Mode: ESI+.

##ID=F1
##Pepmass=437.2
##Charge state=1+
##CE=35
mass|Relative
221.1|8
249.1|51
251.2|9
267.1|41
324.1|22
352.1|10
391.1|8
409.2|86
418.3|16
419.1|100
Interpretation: Tentative composition C21H34NaO8+. This spectrum alone may not be enough to confirm it. Observed at 2975 s.

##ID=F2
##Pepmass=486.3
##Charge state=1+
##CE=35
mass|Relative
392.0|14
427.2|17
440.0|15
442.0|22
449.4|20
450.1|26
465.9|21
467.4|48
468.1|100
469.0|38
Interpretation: Tentative composition C26H41NNaO6+. This spectrum alone may not be enough to confirm it. Observed at 3331 s.

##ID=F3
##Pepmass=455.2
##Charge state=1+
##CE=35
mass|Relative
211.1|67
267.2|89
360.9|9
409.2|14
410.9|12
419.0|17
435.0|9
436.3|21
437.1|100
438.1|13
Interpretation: Tentative composition C21H36NaO9+. This spectrum alone may not be enough to confirm it. Observed at 3368 s.

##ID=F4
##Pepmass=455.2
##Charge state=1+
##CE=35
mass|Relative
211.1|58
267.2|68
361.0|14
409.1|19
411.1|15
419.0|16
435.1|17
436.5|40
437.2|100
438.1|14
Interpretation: Tentative composition C21H36NaO9+. This spectrum alone may not be enough to confirm it. Observed at 3371 s.

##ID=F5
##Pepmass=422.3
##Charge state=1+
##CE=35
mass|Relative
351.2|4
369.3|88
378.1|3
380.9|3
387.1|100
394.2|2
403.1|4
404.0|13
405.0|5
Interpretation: Tentative composition C24H40NO5+. This spectrum alone may not be enough to confirm it. Observed at 3385 s.

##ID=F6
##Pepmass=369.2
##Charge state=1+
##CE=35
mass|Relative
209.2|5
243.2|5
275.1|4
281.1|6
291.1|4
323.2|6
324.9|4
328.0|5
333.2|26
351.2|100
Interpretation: Tentative composition C24H33O3+. This spectrum alone may not be enough to confirm it. Observed at 3387 s.

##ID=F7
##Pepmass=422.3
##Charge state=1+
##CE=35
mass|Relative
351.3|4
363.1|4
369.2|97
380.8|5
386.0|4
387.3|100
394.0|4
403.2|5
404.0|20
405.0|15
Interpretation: Tentative composition C24H40NO5+. This spectrum alone may not be enough to confirm it. Observed at 3390 s.

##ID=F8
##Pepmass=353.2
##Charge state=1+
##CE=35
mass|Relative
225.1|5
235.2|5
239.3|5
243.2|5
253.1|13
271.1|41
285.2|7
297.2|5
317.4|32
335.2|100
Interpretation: Tentative composition C24H33O2+. This spectrum alone may not be enough to confirm it. Observed at 3396 s.

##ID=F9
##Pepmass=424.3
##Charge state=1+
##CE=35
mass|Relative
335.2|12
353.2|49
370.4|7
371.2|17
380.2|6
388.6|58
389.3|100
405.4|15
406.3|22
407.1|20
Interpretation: Tentative composition C24H42NO5+. This spectrum alone may not be enough to confirm it. Observed at 3398 s.

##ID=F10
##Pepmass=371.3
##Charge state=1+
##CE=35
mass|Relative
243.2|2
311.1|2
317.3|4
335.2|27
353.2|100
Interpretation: Tentative composition C24H35O3+. This spectrum alone may not be enough to confirm it. Observed at 3399 s.

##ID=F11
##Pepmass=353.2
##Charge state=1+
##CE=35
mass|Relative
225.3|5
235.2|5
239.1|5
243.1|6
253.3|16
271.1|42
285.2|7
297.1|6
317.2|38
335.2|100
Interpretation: Tentative composition C24H33O2+. This spectrum alone may not be enough to confirm it. Observed at 3411 s.

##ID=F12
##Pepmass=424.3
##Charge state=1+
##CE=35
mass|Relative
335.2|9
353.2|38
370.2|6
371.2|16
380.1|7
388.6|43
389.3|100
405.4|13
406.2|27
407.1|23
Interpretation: Tentative composition C24H42NO5+. This spectrum alone may not be enough to confirm it. Observed at 3412 s.

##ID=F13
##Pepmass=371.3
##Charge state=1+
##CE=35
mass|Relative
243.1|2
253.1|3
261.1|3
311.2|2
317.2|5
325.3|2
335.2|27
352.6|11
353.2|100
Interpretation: Tentative composition C24H35O3+. This spectrum alone may not be enough to confirm it. Observed at 3413 s.

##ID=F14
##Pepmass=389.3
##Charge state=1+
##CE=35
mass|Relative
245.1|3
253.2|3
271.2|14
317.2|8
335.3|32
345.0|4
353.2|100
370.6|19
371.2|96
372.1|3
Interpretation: Tentative composition C24H37O4+. This spectrum alone may not be enough to confirm it. Observed at 3415 s.

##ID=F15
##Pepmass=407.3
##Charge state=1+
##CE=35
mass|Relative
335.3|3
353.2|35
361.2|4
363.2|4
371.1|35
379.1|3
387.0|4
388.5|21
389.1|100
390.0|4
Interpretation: Tentative composition C24H39O5+. This spectrum alone may not be enough to confirm it. Observed at 3427 s.

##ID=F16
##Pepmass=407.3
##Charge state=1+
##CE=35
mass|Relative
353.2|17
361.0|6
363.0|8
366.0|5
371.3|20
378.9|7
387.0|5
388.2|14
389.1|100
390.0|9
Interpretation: Tentative composition C24H39O5+. This spectrum alone may not be enough to confirm it. Observed at 3436 s.

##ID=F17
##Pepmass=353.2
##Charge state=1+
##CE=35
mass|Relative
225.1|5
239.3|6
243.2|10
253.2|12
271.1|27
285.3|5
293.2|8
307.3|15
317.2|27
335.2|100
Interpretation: Tentative composition C24H33O2+. This spectrum alone may not be enough to confirm it. Observed at 3479 s.

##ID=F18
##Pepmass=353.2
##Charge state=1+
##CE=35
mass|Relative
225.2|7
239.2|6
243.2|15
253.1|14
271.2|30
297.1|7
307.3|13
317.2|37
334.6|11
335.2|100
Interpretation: Tentative composition C24H33O2+. This spectrum alone may not be enough to confirm it. Observed at 3489 s.

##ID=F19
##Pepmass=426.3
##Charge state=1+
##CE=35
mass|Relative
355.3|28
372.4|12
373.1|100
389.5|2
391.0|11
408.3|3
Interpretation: Tentative composition C24H44NO5+. This spectrum alone may not be enough to confirm it. Observed at 3516 s.

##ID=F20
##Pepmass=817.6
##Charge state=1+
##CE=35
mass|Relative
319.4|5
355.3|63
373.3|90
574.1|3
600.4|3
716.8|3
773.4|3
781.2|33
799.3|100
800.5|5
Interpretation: Tentative composition C48H81O10+. This spectrum alone may not be enough to confirm it. Observed at 3517 s.
Ranked candidates for C24H40O5 [2M+H]+: cholic acid, CC(CCC(=O)O)C1CCC2C3C(O)CC4CC(O)CCC4(C)C3CC(O)C12C (30%) | avicholic acid, CC(CCC(=O)O)C1C(O)CC2C3C(O)CC4CC(O)CCC4(C)C3CCC21C (4%) | 1,3,12-Trihydroxycholan-24-oic acid, CC(CCC(=O)O)C1CCC2C3CCC4CC(O)CC(O)C4(C)C3CC(O)C12C (3%) | Cygnocholic acid, CC(CCC(=O)O)C1CC(O)C2C3C(O)CC4CC(O)CCC4(C)C3CCC12C (3%) | none of these (60%)

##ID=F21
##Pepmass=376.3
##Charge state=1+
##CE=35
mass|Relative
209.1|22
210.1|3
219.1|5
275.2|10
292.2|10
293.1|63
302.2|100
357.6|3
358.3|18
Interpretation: Tentative composition C21H34N3O3+. This spectrum alone may not be enough to confirm it. Observed at 3533 s.

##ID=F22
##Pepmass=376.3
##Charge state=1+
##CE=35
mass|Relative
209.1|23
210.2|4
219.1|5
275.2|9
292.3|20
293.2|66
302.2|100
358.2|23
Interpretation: Tentative composition C21H34N3O3+. This spectrum alone may not be enough to confirm it. Observed at 3543 s.

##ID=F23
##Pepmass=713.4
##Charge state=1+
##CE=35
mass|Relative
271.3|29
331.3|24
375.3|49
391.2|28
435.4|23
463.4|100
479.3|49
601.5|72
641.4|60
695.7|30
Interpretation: Tentative composition C37H62N4NaO8+. This spectrum alone may not be enough to confirm it. Observed at 3575 s.
Ranked candidates for C37H62N4O8 [M+Na]+: Veraguamide G, C=CCCCC1OC(=O)C(C(C)C)N(C)C(=O)C2CCCN2C(=O)C(C(C)CC)OC(=O)C(C(C)C)N(C)C(=O)C(C(C)C)N=C(O)C1C (20%) | C=CCCCCC1OC(=O)C(C(C)C)N(C)C(=O)C2CCCN2C(=O)C(C(C)CC)OC(=O)C(C(C)C)NC(=O)C(C(C)C)NC(=O)C1C (in silico) (3%) | none of these (77%)

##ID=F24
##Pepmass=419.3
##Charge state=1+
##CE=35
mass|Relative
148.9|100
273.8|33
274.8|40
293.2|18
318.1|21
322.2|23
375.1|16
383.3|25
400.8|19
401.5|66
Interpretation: Tentative composition C26H43O4+. This spectrum alone may not be enough to confirm it. Observed at 3593 s.

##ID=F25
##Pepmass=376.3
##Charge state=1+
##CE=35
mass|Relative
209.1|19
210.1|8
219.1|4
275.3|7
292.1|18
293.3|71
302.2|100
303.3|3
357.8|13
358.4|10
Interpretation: Tentative composition C21H34N3O3+. This spectrum alone may not be enough to confirm it. Observed at 3611 s.

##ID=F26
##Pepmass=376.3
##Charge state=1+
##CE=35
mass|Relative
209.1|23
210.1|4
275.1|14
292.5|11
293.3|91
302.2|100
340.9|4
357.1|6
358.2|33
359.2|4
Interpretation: Tentative composition C21H34N3O3+. This spectrum alone may not be enough to confirm it. Observed at 3625 s.

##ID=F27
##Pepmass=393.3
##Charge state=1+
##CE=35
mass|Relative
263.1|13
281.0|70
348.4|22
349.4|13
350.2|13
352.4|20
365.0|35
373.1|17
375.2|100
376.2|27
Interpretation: Tentative composition C22H42NaO4+. This spectrum alone may not be enough to confirm it. Observed at 3672 s.

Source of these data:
Organism: Homo sapiens
Mass spectrometer: Thermo LTQ XL
Treatment: exercise on treadmill
Method: gel loaded with 175ug_Peptide
Fraction: gel slice 2
Material: sweat
Run details: chromatography: Reversed phase; Easy-Spray PepMap 50µm x 150µm, 100Å, 2µm
Dataset: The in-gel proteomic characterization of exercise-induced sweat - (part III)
